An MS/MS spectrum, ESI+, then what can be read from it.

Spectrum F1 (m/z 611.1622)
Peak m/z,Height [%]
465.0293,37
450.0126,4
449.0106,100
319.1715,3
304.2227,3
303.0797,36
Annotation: Tentative composition C27H31O16+. A better scan would help confirm this. Some main peaks are unassigned, so the spectrum may be mixed. tR 32.0 min. Collision energy 35.

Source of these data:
Listed for the study as a whole: Lotus japonicus, blank sample
Mass spectrometer: LTQ-FT (Thermo Fisher Scientific)
Sample: organism: Lotus japonicus; tissue: flower; ecotype: MG-20
Study: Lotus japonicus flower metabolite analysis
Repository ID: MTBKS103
